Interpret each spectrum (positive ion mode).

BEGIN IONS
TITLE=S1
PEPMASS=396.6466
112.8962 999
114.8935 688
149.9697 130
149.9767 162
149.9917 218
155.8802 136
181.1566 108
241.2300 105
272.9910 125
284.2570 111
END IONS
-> Likely inorganic or metal-containing ion. RT = 1344 s CE 35.

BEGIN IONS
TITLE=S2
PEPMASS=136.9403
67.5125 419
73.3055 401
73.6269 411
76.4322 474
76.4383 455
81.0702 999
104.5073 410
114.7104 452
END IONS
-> Likely inorganic or metal-containing ion. A better scan would help confirm this. RT = 1341 s CE 35.

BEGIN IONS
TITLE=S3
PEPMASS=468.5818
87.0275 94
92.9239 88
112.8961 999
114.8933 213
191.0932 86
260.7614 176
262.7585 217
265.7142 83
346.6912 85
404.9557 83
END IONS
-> Likely inorganic or metal-containing ion. RT = 1340 s CE 35.

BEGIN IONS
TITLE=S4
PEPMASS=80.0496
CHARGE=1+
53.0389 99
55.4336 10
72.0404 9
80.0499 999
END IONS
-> Ion formula C5H6N+; adduct and structure open. A better scan would help confirm this. RT = 1347 s CE 35.
Peak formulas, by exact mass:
- 53.0389: C4H5+ (HCN lost)
- 80.0499: precursor

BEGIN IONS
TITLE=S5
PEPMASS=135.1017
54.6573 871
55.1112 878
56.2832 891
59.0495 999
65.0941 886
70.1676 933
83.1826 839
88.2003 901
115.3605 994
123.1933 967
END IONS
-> Likely formula C6H14O3 ([M+H]+, ion C6H15O3+). Much of the strong signal is not assigned to this ion. RT = 1343 s CE 35.

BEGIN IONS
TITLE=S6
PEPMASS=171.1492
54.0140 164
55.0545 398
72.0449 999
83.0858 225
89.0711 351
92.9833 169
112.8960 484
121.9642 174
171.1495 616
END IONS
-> Tentatively 3-Cyclohexyl-1,1-dimethylurea, CN(C)C(=O)NC1CCCCC1 (C9H18N2O, [M+H]+). RT = 1344 s CE 35.
Chance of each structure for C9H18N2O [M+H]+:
- 3-Cyclohexyl-1,1-dimethylurea, CN(C)C(=O)NC1CCCCC1 59%
- N,N,4,4,6-pentamethyl-5,6-dihydro-1,3-oxazin-2-amine, CC1CC(C)(C)N=C(N(C)C)O1 5%
- other 36%
Peak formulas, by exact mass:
- 55.0545: C4H7+
- 72.0449: C3H6NO+ (C6H13N lost)
- 83.0858: C6H11+ (C3H8N2O lost)
- 89.0711: C3H9N2O+ (C6H10 lost)
- 171.1495: precursor

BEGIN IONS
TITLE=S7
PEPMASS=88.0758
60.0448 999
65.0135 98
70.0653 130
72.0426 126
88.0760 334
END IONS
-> Likely formula C4H9NO ([M+H]+, ion C4H10NO+). RT = 1345 s CE 35.
Chance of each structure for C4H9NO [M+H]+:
- N-ethylacetamide, CCNC(C)=O 30%
- Butyramide, CCCC(N)=O 10%
- other 60%
Peak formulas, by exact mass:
- 60.0448: C2H6NO+ (C2H4 lost)
- 70.0653: C4H8N+ (H2O lost)
- 88.0760: precursor

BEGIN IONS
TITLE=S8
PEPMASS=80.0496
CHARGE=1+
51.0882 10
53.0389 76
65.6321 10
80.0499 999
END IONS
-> Ion formula C5H6N+; adduct and structure open. A better scan would help confirm this. RT = 1336 s CE 35.
Peak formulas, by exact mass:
- 53.0389: C4H5+ (HCN lost)
- 80.0499: precursor

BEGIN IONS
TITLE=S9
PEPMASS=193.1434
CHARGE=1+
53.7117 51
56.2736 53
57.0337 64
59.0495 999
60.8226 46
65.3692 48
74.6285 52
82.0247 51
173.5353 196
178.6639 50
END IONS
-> Likely formula C9H20O4 ([M+H]+, ion C9H21O4+). RT = 1337 s CE 35.
Chance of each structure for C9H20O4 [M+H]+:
- 2-[2-(2-hydroxypropoxy)propoxy]propan-1-ol, CC(O)COC(C)COC(C)CO 30%
- CC(CO)OCCCOCCCO (in silico) 3%
- other 67%
Peak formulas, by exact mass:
- 57.0337: C3H5O+
- 59.0495: C3H7O+

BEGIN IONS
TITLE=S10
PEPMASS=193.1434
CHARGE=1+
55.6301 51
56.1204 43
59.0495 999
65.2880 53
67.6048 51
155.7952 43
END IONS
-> Likely formula C9H20O4 ([M+H]+, ion C9H21O4+). A better scan would help confirm this. RT = 1347 s CE 35.
Chance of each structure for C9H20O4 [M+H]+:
- 2-[2-(2-hydroxypropoxy)propoxy]propan-1-ol, CC(O)COC(C)COC(C)CO 17%
- 1-[2-(2-hydroxypropoxy)propoxy]propan-2-ol, CC(O)COCC(C)OCC(C)O 9%
- 3-[3-(3-hydroxypropoxy)propoxy]propan-1-ol, OCCCOCCCOCCCO 6%
- other 68%
Peak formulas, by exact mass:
- 59.0495: C3H7O+

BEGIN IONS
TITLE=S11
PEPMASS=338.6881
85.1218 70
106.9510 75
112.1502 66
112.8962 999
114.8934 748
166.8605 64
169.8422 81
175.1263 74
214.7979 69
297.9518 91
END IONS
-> Likely inorganic or metal-containing ion. RT = 1333 s CE 35.

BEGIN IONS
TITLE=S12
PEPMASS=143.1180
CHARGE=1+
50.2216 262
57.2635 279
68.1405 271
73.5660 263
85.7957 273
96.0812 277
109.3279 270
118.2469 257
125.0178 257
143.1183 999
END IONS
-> Ion formula C7H15N2O+; adduct and structure open. A better scan would help confirm this. Much of the strong signal is not assigned to this ion. RT = 1344 s CE 35.

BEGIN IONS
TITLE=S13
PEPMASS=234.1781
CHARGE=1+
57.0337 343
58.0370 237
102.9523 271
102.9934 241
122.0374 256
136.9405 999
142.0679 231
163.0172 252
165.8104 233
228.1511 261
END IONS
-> Tentative composition C12H25O4+. What was isolated is the M+1 isotope of that ion. The spectrum may be mixed. RT = 1346 s CE 35.

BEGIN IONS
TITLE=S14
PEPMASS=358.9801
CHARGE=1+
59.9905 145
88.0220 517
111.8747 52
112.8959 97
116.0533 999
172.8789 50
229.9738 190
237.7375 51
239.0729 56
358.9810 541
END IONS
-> Likely aluminium adduct ion: AlC15H8O7S+. RT = 1342 s CE 35.

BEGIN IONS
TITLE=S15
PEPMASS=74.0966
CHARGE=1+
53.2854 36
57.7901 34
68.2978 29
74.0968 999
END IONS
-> Ion formula C4H12N+; adduct and structure open. A better scan would help confirm this. RT = 1331 s CE 35.

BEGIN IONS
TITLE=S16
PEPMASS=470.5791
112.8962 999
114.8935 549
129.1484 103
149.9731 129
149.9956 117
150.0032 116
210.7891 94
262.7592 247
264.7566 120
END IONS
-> Likely inorganic or metal-containing ion. RT = 1346 s CE 35.

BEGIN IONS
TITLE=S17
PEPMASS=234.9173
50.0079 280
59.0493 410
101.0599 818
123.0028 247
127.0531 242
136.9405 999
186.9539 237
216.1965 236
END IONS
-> Mass differences fit H3PO4 to 136.9405. RT = 1338 s CE 35.

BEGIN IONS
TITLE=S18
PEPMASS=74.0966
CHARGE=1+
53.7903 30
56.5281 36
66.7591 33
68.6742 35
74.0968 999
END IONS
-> Tentative composition C4H12N+. A better scan would help confirm this. RT = 1336 s CE 35.

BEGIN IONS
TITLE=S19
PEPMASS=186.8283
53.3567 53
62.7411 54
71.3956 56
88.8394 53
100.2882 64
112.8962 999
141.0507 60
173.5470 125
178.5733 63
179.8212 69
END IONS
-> Likely inorganic or metal-containing ion. A better scan would help confirm this. RT = 1335 s CE 35.

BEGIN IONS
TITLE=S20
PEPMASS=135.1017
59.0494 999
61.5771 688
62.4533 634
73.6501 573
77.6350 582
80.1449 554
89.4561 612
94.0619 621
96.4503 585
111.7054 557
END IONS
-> Likely formula C6H14O3 ([M+H]+, ion C6H15O3+). Much of the strong signal is not assigned to this ion. RT = 1338 s CE 35.

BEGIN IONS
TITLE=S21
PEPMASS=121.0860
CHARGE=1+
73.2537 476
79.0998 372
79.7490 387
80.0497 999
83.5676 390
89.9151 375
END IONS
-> Tentative composition C5H13O3+. Much of the strong signal is not assigned to this ion. RT = 1340 s CE 35.

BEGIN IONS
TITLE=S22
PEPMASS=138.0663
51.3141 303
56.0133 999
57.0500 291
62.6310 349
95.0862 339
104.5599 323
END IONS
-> Ion formula C6H8N3O+; adduct and structure open. Much of the strong signal is not assigned to this ion. RT = 1338 s CE 35.

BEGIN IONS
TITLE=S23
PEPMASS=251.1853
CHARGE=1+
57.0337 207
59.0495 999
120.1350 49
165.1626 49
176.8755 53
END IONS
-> Tentatively Tetrapropylene glycol, CC(O)COC(C)COC(C)COC(C)CO (C12H26O5, [M+H]+). Class: Organooxygen compounds. RT = 1348 s CE 35.
Chance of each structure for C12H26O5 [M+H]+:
- Tetrapropylene glycol, CC(O)COC(C)COC(C)COC(C)CO 53%
- CC(O)COC(C)COCC(C)OCC(C)O 6%
- 1-[2-[2-(2-hydroxypropoxy)propoxy]propoxy]propan-2-ol, CC(O)COCC(C)OCC(C)OCC(C)O 5%
- CC(O)COCC(C)OC(C)COCC(C)O 5%
- 3-[3-[3-(3-hydroxypropoxy)propoxy]propoxy]propan-1-ol, OCCCOCCCOCCCOCCCO 5%
- other 26%
Peak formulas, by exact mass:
- 57.0337: C3H5O+
- 59.0495: C3H7O+

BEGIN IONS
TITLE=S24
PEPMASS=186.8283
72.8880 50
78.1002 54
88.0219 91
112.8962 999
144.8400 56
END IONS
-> Likely inorganic or metal-containing ion. RT = 1340 s CE 35.

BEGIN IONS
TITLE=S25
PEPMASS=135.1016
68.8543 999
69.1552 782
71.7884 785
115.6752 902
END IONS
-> Tentative composition C6H15O3+. A better scan would help confirm this. Much of the strong signal is not assigned to this ion. RT = 1332 s CE 35.

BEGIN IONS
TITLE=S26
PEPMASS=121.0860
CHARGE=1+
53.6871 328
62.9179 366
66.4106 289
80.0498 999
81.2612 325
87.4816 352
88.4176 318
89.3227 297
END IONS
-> Ion formula C5H13O3+; adduct and structure open. A better scan would help confirm this. Much of the strong signal is not assigned to this ion. RT = 1346 s CE 35.

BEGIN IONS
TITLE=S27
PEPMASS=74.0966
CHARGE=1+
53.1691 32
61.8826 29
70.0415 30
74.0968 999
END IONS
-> Tentative composition C4H12N+. A better scan would help confirm this. RT = 1347 s CE 35.

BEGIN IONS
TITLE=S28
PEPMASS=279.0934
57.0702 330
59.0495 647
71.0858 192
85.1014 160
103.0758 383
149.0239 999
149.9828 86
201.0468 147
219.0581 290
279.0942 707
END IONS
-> Tentative composition C18H16OP+. The spectrum may be mixed. RT = 1334 s CE 35.

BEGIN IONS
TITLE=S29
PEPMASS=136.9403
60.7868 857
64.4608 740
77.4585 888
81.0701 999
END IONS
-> Likely inorganic or metal-containing ion. A better scan would help confirm this. RT = 1336 s CE 35.

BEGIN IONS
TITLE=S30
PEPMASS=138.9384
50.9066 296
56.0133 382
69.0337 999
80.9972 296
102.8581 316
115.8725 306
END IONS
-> Tentative composition C4HClNaS+. A better scan would help confirm this. Much of the strong signal is not assigned to this ion. The spectrum may be mixed. RT = 1345 s CE 35.

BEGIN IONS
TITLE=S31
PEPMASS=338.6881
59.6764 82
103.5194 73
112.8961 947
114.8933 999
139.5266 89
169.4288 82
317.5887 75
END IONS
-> Likely inorganic or metal-containing ion. A better scan would help confirm this. RT = 1338 s CE 35.

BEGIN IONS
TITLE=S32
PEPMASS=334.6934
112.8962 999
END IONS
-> Likely inorganic or metal-containing ion. RT = 1343 s CE 35.

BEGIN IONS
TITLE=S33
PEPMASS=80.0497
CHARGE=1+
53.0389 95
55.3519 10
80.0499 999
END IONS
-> Ion formula C5H6N+; adduct and structure open. A better scan would help confirm this. RT = 1342 s CE 35.
Peak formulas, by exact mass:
- 53.0389: C4H5+ (HCN lost)
- 80.0499: precursor

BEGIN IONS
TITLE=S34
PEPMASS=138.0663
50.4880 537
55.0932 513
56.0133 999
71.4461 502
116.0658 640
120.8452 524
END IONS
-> Ion formula C6H8N3O+; adduct and structure open. Much of the strong signal is not assigned to this ion. RT = 1333 s CE 35.

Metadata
Sample origin: Vibrio cholerae
MS platform: Thermo Fusion Orbitrap
Method: hilic pos
Strain: N16961 background
Material: bacterial cells
Run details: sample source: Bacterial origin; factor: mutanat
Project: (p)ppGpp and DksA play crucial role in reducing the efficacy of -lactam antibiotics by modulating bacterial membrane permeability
